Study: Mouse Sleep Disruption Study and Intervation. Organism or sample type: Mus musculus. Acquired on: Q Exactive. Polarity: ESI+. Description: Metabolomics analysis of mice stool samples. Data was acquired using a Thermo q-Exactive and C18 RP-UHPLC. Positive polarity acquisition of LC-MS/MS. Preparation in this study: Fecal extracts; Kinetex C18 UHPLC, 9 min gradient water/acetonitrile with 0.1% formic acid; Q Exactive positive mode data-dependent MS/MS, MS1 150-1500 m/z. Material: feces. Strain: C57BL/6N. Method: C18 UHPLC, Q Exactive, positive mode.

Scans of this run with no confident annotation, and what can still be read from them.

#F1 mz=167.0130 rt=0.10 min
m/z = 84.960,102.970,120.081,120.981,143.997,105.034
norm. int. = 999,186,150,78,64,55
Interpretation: Likely calcium adduct ion: CaC5H7N2O2+.

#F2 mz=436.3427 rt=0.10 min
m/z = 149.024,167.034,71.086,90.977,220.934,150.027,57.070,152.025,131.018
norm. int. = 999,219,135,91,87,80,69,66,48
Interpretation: Ion C26H46NO4+, likely [M+NH4]+ of C26H42O4; structure open.
Possible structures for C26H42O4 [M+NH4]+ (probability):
  0.11 Dinonyl phthalate, CCCCCCCCCOC(=O)c1ccccc1C(=O)OCCCCCCCCC
  0.05 Octyl decyl phthalate, CCCCCCCCCCOC(=O)c1ccccc1C(=O)OCCCCCCCC
  0.04 1-O-heptyl 2-O-undecyl benzene-1,2-dicarboxylate, CCCCCCCCCCCOC(=O)c1ccccc1C(=O)OCCCCCCC
  0.03 bis(2-ethylheptyl) benzene-1,2-dicarboxylate, CCCCCC(CC)COC(=O)c1ccccc1C(=O)OCC(CC)CCCCC
  0.77 not listed
Peak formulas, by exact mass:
  57.070: C4H9+
  71.086: C5H11+
  149.024: C8H5O3+
  167.034: C8H7O4+

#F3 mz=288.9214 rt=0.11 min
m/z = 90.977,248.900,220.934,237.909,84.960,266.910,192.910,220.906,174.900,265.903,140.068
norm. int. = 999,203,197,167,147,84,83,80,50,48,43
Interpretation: Reads as inorganic or metal-containing ion.

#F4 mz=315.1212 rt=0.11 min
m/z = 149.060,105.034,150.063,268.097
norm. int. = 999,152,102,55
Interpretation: Likely Diethylene glycol dibenzoate, O=C(OCCOCCOC(=O)c1ccccc1)c1ccccc1 (C18H18O5, [M+H]+).
Possible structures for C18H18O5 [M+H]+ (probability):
  0.84 Diethylene glycol dibenzoate, O=C(OCCOCCOC(=O)c1ccccc1)c1ccccc1
  0.16 not listed
Peak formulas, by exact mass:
  105.034: C7H5O+ benzoyl
  149.060: C9H9O2+ (*CCOC(=O)c1ccccc1)

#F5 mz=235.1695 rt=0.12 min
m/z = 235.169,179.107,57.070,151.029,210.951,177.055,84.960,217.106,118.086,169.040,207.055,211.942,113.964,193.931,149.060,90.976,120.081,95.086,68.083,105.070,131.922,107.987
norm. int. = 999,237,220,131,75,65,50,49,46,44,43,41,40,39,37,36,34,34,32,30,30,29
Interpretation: Precursor loses C4H8 to 179.107. Low-mass fragments fit 105.070 C8H9+, 95.086 C7H11+, 57.070 C4H9+.

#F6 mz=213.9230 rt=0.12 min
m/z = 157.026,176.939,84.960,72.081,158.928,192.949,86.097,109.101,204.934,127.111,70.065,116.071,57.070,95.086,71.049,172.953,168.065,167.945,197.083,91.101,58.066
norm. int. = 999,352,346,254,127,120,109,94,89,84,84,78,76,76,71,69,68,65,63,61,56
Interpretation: Reads as inorganic or metal-containing ion. This scan alone may not settle the call.

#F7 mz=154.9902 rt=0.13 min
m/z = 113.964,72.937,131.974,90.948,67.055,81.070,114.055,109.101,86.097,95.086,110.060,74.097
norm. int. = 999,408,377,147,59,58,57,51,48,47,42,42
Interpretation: Reads as inorganic or metal-containing ion.

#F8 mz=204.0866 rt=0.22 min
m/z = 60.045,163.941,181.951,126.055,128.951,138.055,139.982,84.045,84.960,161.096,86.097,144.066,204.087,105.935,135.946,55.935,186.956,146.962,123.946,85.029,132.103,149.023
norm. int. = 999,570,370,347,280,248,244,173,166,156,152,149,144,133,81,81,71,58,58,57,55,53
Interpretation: Tentatively N-acetylglucosamine, CC(=O)NC1C(O)OC(CO)C(O)C1O or a related isomer (C8H15NO6, [M+H-H2O]+).
Possible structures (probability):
  0.20 N-acetylglucosamine, CC(=O)NC1C(O)OC(CO)C(O)C1O as [M+H-H2O]+
  0.08 N-Acetyl-glucopyranosylamine, CC(=O)NC1OC(CO)C(O)C(O)C1O as [M+H-H2O]+
  0.06 CC1=NC2C(O1)OC(CO)C(O)C2O as [M+H]+
  0.04 N-Acetyl-D-Mannosamine, CC(=O)NC(C=O)C(O)C(O)C(O)CO as [M+H-H2O]+
  0.62 not listed
Peak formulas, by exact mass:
  60.045: C2H6NO+
  84.045: C4H6NO+
  85.029: C4H5O2+
  86.097: C5H12N+
  126.055: C6H8NO2+ (C2H6O3 lost)
  132.103: C6H14NO2+ (C2O3 lost)
  138.055: C7H8NO2+ (CH6O3 lost)
  144.066: C6H10NO3+ (C2H4O2 lost)
  204.087: precursor

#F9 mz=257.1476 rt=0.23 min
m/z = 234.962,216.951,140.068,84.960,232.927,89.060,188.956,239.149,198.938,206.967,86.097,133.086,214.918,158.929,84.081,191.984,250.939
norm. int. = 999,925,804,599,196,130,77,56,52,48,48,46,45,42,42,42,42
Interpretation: Composition C10H22N2NaO4+; not identified further. This scan alone may not settle the call. Some main peaks are unassigned, so the spectrum may be mixed.

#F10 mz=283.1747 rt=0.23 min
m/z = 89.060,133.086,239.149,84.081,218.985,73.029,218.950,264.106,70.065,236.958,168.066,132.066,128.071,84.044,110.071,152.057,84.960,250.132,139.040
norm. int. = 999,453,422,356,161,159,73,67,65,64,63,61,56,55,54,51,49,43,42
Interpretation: Low-mass fragments fit 168.066 C8H10NO3+, 132.066 C5H10NO3+, 128.071 C6H10NO2+, 110.071 C5H8N3+, 89.060 C4H9O2+, 84.081 C5H10N+, 84.044 C4H6NO+, 73.029 C3H5O2+, 70.065 C4H8N+. Possible markers: 89.060 (polyethylene glycol unit), 84.081 (lysine or pipecolate immonium).

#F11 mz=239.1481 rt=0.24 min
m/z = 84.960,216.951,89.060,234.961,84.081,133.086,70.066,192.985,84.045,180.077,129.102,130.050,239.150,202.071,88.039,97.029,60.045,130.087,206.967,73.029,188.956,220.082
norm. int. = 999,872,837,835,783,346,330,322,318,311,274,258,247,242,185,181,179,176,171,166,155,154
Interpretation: Low-mass fragments fit 130.087 C6H12NO2+, 89.060 C4H9O2+, 88.039 C3H6NO2+, 84.081 C5H10N+, 84.045 C4H6NO+, 70.066 C4H8N+, 60.045 C2H6NO+. Possible markers: 89.060 (polyethylene glycol unit), 84.081 (lysine or pipecolate immonium), 84.045 (glutamate or glutamine fragment).

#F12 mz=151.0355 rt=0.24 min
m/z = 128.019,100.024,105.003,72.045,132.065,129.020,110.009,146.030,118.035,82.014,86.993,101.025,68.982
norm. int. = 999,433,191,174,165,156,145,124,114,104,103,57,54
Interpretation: Likely magnesium adduct ion: MgC5H7N2O2+.

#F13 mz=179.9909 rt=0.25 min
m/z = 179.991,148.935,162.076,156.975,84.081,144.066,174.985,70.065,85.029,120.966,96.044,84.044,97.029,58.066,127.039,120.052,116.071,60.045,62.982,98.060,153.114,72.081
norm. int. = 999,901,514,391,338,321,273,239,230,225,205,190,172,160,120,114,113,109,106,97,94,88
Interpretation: Ion formula probably C5H3NNaO5+. May be an in-source fragment. Some main peaks are unassigned, so the spectrum may be mixed.

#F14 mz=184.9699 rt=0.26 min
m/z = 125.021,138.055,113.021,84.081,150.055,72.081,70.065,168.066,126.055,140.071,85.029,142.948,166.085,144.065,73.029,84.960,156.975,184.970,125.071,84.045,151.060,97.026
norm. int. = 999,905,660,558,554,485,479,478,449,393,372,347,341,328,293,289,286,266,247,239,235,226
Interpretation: Precursor loses CO to 156.975.

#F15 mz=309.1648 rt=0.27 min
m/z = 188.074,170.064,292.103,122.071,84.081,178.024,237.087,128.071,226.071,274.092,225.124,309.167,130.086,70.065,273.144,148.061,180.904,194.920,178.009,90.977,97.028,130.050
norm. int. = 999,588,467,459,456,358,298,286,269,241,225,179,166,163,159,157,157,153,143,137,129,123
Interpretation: Ion formula probably C12H25N2O7+. This scan alone may not settle the call. Some main peaks are unassigned, so the spectrum may be mixed.

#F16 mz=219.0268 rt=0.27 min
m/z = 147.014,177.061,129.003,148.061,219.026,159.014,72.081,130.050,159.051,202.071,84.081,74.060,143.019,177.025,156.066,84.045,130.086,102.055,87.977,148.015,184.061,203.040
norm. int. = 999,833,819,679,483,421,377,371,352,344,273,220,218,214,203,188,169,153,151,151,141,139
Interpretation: Low-mass fragments fit 130.050 C5H8NO3+, 102.055 C4H8NO2+, 84.045 C4H6NO+, 74.060 C3H8NO+. Possible markers: 84.045 (glutamate or glutamine fragment).

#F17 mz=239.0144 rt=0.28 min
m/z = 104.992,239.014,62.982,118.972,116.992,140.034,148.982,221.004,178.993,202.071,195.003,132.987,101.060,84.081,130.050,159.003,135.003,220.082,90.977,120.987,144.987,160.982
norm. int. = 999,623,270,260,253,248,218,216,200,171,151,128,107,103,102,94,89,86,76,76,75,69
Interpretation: Precursor loses H2O to 221.004, C2H4O2 to 178.993, C6H8O6 to 62.982.

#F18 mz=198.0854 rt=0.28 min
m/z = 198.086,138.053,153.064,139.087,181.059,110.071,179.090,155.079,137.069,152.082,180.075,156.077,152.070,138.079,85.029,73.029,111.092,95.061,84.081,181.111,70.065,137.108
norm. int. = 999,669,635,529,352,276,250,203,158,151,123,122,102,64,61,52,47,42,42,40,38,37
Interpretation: Likely Citrulline, NC(=O)NCCCC(N)C(=O)O (C6H13N3O3, [M+Na]+).
Possible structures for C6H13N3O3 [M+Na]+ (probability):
  0.79 Citrulline, NC(=O)NCCCC(N)C(=O)O
  0.21 not listed
Peak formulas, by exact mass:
  70.065: C4H8N+
  73.029: C3H5O2+
  84.081: C5H10N+
  85.029: C4H5O2+
  95.061: C5H7N2+
  110.071: C5H8N3+ (CH5NaO3 lost)
  111.092: C6H11N2+ (H2NNaO3 lost)
  137.069: C5H10N2NaO+ (CH3NO2 lost)
  138.053: C5H9NNaO2+ (CH4N2O lost)
  153.064: C5H10N2NaO2+ (CH3NO lost)
  155.079: C5H12N2NaO2+ (HNCO lost)
  156.077: C6H10N3O2+ (H3NaO lost)
  180.075: C6H11N3NaO2+ (H2O lost)
  181.059: C6H10N2NaO3+ (NH3 lost)
  198.086: precursor

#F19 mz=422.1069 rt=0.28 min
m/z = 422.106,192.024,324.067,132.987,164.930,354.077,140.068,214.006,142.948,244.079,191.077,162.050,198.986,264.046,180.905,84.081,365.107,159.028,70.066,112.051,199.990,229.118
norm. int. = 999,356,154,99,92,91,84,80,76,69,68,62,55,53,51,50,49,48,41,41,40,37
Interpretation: Low-mass fragments fit 112.051 C4H6N3O+, 84.081 C5H10N+, 70.066 C4H8N+.

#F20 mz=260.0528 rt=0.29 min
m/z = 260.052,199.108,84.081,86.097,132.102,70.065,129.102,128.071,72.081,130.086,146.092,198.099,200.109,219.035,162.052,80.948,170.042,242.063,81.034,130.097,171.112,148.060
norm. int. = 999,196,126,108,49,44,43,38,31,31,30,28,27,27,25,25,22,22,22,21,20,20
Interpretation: Ion formula probably C6H15NO8P+. This spectrum alone may not be enough to confirm it.
Possible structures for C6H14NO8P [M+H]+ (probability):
  0.46 glycero-3-phosphoserine, NC(COP(=O)(O)OCC(O)CO)C(=O)O
  0.54 not listed
Peak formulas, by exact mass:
  70.065: C4H8N+
  72.081: C4H10N+
  81.034: C5H5O+
  84.081: C5H10N+
  86.097: C5H12N+
  128.071: C6H10NO2+
  130.086: C6H12NO2+
  148.060: C5H10NO4+
  260.052: precursor

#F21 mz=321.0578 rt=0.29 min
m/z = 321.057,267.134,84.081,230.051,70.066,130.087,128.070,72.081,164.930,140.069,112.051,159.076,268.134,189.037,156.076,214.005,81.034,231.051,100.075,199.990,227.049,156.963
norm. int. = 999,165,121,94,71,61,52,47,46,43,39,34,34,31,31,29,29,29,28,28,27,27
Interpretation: Low-mass fragments fit 159.076 C6H11N2O3+, 156.076 C6H10N3O2+, 130.087 C6H12NO2+, 84.081 C5H10N+, 81.034 C5H5O+, 72.081 C4H10N+, 70.066 C4H8N+. Possible markers: 84.081 (lysine or pipecolate immonium), 70.066 (proline immonium).

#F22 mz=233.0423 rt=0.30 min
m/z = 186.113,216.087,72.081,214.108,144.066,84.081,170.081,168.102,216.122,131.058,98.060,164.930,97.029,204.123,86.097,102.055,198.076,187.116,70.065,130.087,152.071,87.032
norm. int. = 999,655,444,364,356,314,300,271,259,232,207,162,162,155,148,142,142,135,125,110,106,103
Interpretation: Low-mass fragments fit 144.066 C6H10NO3+, 102.055 C4H8NO2+, 98.060 C5H8NO+, 97.029 C5H5O2+, 84.081 C5H10N+, 72.081 C4H10N+, 70.065 C4H8N+. Possible markers: 84.081 (lysine or pipecolate immonium).
